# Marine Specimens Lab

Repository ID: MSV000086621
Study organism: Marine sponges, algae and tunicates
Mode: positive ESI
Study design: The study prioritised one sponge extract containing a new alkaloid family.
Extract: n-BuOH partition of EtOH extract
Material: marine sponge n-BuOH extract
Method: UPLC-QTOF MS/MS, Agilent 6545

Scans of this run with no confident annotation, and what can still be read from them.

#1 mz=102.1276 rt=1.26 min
51.022(251) 58.066(999) [C3H8N+ (loss of C3H8)] 59.068(29) 71.929(46) 74.920(153) 76.028(145)
Interpretation: [M+H]+ of C6H15N, probably Triethylamine, CCN(CC)CC. Confidence 0.75.
Candidates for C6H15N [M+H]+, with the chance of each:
- Triethylamine, CCN(CC)CC (75%)
- not listed (25%)

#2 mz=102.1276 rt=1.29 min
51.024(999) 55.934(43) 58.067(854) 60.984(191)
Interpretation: The ion is C6H16N+. Much of the strong signal is not assigned to this ion.

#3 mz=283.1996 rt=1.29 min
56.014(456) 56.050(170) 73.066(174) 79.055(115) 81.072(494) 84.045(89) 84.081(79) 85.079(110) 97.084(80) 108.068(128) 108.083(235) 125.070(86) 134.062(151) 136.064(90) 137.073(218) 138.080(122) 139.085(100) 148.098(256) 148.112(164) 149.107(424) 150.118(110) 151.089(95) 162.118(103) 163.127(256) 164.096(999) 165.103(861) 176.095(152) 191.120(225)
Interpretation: By mass alone: 148.112 C10H14N+, 84.081 C5H10N+, 79.055 C6H7+, 73.066 C4H9O+, 56.050 C3H6N+, 56.014 C2H2NO+. No formula scored well. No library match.

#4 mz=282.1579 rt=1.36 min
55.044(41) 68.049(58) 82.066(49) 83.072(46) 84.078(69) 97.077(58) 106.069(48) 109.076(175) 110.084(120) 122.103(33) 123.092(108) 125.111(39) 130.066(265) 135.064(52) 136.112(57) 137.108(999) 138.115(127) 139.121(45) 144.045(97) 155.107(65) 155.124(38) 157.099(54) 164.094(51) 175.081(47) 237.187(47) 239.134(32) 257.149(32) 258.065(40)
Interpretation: By mass alone: 137.108 C8H13N2+, 130.066 C9H8N+, 123.092 C7H11N2+, 109.076 C6H9N2+, 97.077 C5H9N2+. Often a marker: 130.066 (indole methylene); isomers are possible. Ranked ion formulas (unconfirmed): C17H20N3O+ 0.20. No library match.

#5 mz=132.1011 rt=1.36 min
51.023(78) [C4H3+ (loss of C2H11NO2)] 55.935(466) 56.943(158) 57.058(37) 58.066(999) [C3H8N+ (loss of C3H6O2)] 59.069(62) 61.014(61) 63.929(33) 68.049(41) [C4H6N+ (loss of C2H8O2)] 71.072(52) 72.938(168) 73.027(44) [C3H5O2+ (loss of C3H9N)] 77.039(119) 78.035(24) 92.903(31) 116.055(45)
Interpretation: C6H14NO2+; most likely C6H13NO2 as [M+H]+. No structure assigned. Class: Carboxylic acids and derivatives. Confidence 0.71.

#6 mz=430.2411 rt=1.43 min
55.016(119) 56.050(76) [C3H6N+] 57.069(127) [C4H9+] 67.052(47) 69.059(46) 81.069(640) [C6H9+] 84.079(417) [C5H10N+ tetrahydropyridinium (piperidine type)] 86.094(48) 87.043(105) [C4H7O2+ from *CCC(=O)OC] 94.064(53) [C6H8N+] 95.087(74) [C7H11+] 99.044(539) [C5H7O2+] 102.091(471) [C5H12NO+] 115.039(834) [C5H7O3+ from *C(=O)CCC(=O)OC] 116.043(82) 119.083(54) 121.099(59) 123.117(659) [C9H15+] 159.066(999) [C7H11O4+ from *CCOC(=O)CCC(=O)OC] 160.070(107) 176.090(60) [C7H14NO4+] 185.107(64) 198.065(45) 216.123(706) [C10H18NO4+] 217.123(135) [C14H17O2+] 254.096(53) 254.111(53) 315.247(50)
Interpretation: [M+H]+ of C21H35NO8, probably COC(=O)CCC(=O)OCCN1C(C)(C)CC(OC(=O)CCC(=O)OC)CC1(C)C. Confidence 0.73.
Candidates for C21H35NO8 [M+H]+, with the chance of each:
- COC(=O)CCC(=O)OCCN1C(C)(C)CC(OC(=O)CCC(=O)OC)CC1(C)C (73%)
- not listed (27%)

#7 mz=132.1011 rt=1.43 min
51.023(63) [C4H3+ (loss of C2H11NO2)] 53.014(22) 55.935(138) 56.942(163) 58.065(999) [C3H8N+ (loss of C3H6O2)] 59.072(76) 63.926(26) 63.996(28) 68.996(20) 72.936(127) 77.039(35) 80.048(29) 101.921(24)
Interpretation: C6H14NO2+; most likely C6H13NO2 as [M+H]+. No structure assigned. Confidence 0.73.

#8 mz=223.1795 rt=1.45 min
55.055(261) [C4H7+] 56.049(163) [C3H6N+] 58.065(999) [C3H8N+] 67.054(63) [C5H7+] 68.047(168) 79.053(73) [C6H7+] 80.051(72) [C5H6N+] 91.050(145) 92.105(65) 101.023(82) 104.961(81) 105.067(135) 123.053(153) 123.093(132) [C7H11N2+] 124.060(150) 124.096(68) 125.103(43) 137.069(154) 137.105(119) 138.077(48) 142.067(44) 149.101(98) 151.087(141) [C8H11N2O+ (loss of C5H12)] 152.097(67) 153.096(108) 166.116(93) 181.138(162) 209.109(97)
Interpretation: Best ion formula, uncertain: C13H23N2O+. Confidence 0.57.

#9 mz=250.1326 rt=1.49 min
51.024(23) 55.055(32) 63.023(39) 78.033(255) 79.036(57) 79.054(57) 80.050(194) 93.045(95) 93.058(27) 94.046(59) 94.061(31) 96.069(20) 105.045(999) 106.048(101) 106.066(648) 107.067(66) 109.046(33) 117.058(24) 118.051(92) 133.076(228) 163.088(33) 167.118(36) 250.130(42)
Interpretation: Ranked ion formulas (unconfirmed): C16H16N3+ 0.85. Top candidate: [M+H]+ of C16H15N3. Assuming C16H16N3+: fragments: 133.076 C8H9N2+, 106.066 C7H8N+, 105.045 C6H5N2+, 93.045 C5H5N2+, 80.050 C5H6N+, 79.054 C6H7+, 78.033 C5H4N+. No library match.

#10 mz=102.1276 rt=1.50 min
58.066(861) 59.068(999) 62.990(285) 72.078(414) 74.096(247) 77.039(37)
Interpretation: C6H16N+; most likely C6H15N as [M+H]+. No structure assigned. Much of the strong signal is not assigned to this ion.

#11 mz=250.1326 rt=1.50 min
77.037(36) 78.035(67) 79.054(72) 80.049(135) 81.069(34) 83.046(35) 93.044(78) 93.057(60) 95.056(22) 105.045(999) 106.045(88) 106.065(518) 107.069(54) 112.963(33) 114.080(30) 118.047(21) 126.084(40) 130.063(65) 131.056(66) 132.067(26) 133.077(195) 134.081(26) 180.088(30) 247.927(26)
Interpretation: Ranked ion formulas (unconfirmed): C16H16N3+ 0.87. Top candidate: [M+H]+ of C16H15N3. Assuming C16H16N3+: fragments: 133.077 C8H9N2+, 106.065 C7H8N+, 105.045 C6H5N2+, 93.044 C5H5N2+, 80.049 C5H6N+, 79.054 C6H7+, 78.035 C5H4N+. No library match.

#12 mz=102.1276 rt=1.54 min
51.022(226) 58.066(999) [C3H8N+ (loss of C3H8)] 74.096(342) [C4H12N+ (loss of C2H4)] 78.041(224) 85.068(47)
Interpretation: [M+H]+ of C6H15N, probably Triethylamine, CCN(CC)CC. Class: Organonitrogen compounds. Confidence 0.74.
Candidates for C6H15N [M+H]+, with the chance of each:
- Triethylamine, CCN(CC)CC (74%)
- not listed (26%)

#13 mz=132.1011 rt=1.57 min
54.947(54) 55.936(197) 56.943(130) 58.066(999) [C3H8N+ (loss of C3H6O2)] 59.075(70) 60.077(52) 63.998(30) 65.042(27) 72.935(64) 77.038(46) 79.022(21) 79.057(22) 91.054(65) 92.056(28) 117.057(29) 119.037(24)
Interpretation: C6H14NO2+; most likely C6H13NO2 as [M+H]+. No structure assigned. Class: Carboxylic acids and derivatives. Confidence 0.72.

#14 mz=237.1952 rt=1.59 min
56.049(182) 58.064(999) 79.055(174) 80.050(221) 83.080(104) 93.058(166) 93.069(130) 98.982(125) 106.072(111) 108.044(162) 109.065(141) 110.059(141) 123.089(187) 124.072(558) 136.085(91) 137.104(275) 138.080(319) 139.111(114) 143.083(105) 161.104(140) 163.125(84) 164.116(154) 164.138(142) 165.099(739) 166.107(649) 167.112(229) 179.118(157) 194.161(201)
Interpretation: By mass alone: 80.050 C5H6N+, 79.055 C6H7+, 56.049 C3H6N+. No formula scored well. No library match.

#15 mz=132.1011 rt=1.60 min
51.023(28) 53.938(39) 55.053(23) 55.934(155) 56.943(182) 58.065(999) [C3H8N+ (loss of C3H6O2)] 59.073(90) 60.068(47) 60.079(54) 63.999(33) 67.042(44) 68.961(30) 72.937(58) 77.039(41) 88.935(24) 118.059(36)
Interpretation: C6H14NO2+; most likely C6H13NO2 as [M+H]+. No structure assigned. Confidence 0.72.
